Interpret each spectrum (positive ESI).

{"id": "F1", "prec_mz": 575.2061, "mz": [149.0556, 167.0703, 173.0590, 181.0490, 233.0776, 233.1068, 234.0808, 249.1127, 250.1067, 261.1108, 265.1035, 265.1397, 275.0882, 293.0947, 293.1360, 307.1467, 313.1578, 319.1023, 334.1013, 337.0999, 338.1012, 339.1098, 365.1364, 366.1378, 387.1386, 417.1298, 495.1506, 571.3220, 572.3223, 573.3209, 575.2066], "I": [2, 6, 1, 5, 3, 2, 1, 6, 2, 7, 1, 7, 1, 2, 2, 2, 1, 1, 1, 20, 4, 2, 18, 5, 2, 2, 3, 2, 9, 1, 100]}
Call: Ion formula C27H36NaO12+; adduct and structure open. This scan alone may not settle the call. (p = 0.94). Elutes at 198 s.
Assigned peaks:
  167.0703 C9H11O3+
  233.0776 C11H14NaO4+
  265.1397 C13H22NaO4+
  339.1098 C16H19O8+
  365.1364 C20H22NaO5+
  387.1386 C19H24NaO7+
  417.1298 C25H21O6+
  575.2066 C27H36NaO12+ (precursor)

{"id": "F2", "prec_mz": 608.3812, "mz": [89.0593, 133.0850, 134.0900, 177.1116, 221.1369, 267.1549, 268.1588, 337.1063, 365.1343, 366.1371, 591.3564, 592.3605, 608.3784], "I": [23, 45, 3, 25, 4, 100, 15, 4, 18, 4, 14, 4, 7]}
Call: Ion formula C26H58NO14+; adduct and structure open. Much of the strong signal is not assigned to this ion. Elutes at 203 s.

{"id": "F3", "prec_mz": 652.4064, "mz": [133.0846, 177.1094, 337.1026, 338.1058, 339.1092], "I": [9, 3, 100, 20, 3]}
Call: Tentative composition C28H62NO15+. Elutes at 209 s.

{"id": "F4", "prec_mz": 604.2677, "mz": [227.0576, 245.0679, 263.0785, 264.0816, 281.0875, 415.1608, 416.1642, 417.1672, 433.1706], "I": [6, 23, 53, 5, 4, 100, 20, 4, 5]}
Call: Tentative composition C30H39N5NaO7+. This ion alone may not settle the call. (p = 0.69). Elutes at 211 s.

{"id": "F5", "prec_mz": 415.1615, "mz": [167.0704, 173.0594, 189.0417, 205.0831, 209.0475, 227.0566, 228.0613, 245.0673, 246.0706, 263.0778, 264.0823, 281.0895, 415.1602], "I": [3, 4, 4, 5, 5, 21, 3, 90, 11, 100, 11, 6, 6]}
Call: Tentative composition C19H27O10+. May be an in-source fragment. (p = 0.57). Elutes at 214 s.
Assigned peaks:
  173.0594 C11H9O2+
  227.0566 C10H11O6+
  245.0673 C10H13O7+
  263.0778 C10H15O8+
  281.0895 C10H17O9+
  415.1602 C19H27O10+ (precursor)

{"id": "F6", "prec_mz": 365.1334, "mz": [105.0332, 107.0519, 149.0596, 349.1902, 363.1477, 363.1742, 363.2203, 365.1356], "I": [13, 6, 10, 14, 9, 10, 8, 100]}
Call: Tentative composition C20H22NaO5+. This scan alone may not settle the call. Elutes at 218 s.

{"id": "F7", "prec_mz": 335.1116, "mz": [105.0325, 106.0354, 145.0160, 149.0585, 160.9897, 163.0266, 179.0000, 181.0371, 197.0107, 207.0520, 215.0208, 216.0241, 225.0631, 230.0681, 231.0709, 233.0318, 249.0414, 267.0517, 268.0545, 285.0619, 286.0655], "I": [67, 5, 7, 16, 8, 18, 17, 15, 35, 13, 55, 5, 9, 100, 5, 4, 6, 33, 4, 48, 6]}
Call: Reads as metal adduct ion. (p = 0.52). Elutes at 222 s.

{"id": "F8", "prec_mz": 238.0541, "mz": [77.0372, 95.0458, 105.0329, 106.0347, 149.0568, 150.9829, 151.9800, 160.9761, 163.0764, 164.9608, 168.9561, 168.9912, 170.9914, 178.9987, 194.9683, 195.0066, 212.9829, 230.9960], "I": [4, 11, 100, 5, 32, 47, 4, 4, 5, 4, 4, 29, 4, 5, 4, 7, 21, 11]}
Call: Probably not a sample metabolite as such: iron adduct ion, FeC7H20NO2S+. (p = 0.82). Elutes at 225 s.

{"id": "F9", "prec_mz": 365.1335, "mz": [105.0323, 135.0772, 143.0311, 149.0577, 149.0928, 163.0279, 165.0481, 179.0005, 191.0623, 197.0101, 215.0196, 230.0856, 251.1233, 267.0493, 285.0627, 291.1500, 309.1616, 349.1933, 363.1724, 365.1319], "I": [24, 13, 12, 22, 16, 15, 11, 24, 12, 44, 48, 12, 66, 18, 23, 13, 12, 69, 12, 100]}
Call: Ion formula C20H22NaO5+; adduct and structure open. This ion alone may not settle the call. Elutes at 228 s.

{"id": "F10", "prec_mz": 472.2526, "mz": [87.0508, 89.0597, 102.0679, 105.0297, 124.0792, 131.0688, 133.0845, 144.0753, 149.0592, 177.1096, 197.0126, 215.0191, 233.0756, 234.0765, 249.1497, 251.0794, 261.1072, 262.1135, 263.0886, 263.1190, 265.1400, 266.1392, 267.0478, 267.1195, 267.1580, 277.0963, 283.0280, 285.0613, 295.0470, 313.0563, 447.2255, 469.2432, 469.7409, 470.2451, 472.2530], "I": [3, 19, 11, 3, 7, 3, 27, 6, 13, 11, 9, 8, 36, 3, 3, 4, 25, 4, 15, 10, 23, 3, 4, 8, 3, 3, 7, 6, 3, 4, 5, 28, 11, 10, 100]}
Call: Fragments with one fitting formula: 144.0753 C5H10N3O2+, 89.0597 C4H9O2+. Possible markers: 89.0597 (polyethylene glycol unit). No confident formula. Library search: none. Elutes at 231 s.

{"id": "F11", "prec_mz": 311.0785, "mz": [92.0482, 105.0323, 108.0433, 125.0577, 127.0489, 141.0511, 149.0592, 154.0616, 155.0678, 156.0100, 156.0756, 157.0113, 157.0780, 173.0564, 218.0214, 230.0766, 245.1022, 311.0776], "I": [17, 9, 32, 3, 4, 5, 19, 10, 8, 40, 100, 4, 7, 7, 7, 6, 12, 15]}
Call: [M+H]+ of C12H14N4O4S, probably Sulfadimethoxine, COc1cc(NS(=O)(=O)c2ccc(N)cc2)nc(OC)n1. Likely class: Benzene and substituted derivatives. This scan alone may not settle the call. (p = 0.71). Elutes at 233 s.
Candidates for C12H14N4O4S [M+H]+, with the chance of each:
  Sulfadimethoxine, COc1cc(NS(=O)(=O)c2ccc(N)cc2)nc(OC)n1 71%
  sulphamoprine, COc1cc(OC)nc(NS(=O)(=O)c2ccc(N)cc2)n1 8%
  Sulfadoxine, COc1ncnc(NS(=O)(=O)c2ccc(N)cc2)c1OC 4%
  not listed 17%
Assigned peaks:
  92.0482 C6H6N+ from *c1ccc(N)cc1
  149.0592 C9H9O2+
  154.0616 C6H8N3O2+ from *Nc1cc(OC)nc(OC)n1
  156.0756 C6H10N3O2+ from *Nc1cc(OC)nc(OC)n1
  173.0564 C6H9N2O4+
  245.1022 C12H13N4O2+ loss of H2O2S

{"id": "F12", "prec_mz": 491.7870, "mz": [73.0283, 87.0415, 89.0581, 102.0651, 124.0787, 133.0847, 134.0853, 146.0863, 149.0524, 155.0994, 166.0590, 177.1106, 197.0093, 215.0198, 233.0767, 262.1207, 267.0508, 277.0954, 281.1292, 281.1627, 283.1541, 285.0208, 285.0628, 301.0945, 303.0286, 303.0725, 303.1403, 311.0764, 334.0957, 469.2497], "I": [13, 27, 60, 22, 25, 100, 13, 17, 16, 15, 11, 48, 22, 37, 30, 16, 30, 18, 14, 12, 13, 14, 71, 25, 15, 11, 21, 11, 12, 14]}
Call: Fragments with one fitting formula: 89.0581 C4H9O2+, 73.0283 C3H5O2+. Possible markers: 89.0581 (polyethylene glycol unit). No confident formula. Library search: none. Elutes at 234 s.

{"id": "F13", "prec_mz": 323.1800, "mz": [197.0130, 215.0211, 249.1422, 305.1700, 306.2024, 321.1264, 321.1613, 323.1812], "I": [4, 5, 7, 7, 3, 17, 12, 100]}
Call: Tentative composition C16H28NaO5+. This scan alone may not settle the call. Elutes at 246 s.

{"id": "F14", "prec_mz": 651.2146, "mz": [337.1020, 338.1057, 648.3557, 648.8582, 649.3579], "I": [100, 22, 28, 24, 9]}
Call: Tentative composition C36H36NaO10+. (p = 0.87). Elutes at 247 s.

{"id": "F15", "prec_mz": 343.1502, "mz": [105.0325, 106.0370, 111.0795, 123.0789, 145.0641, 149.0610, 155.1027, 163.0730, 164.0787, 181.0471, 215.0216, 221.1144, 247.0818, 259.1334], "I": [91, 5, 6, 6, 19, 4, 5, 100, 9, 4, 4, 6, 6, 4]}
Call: Ion formula C20H23O5+; adduct and structure open. This scan alone may not settle the call. (p = 0.94). Elutes at 252 s.
Assigned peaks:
  105.0325 C7H5O+
  111.0795 C7H11O+
  123.0789 C8H11O+
  145.0641 C10H9O+
  149.0610 C9H9O2+

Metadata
Organism: Homo sapiens
Instrument: maXis
Preparation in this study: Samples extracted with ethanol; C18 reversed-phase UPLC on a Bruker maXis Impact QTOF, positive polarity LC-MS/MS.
Material: skin swab
Method: C18 RP-UPLC maXis Impact positive mode
Clinical group: healthy late preterm infant
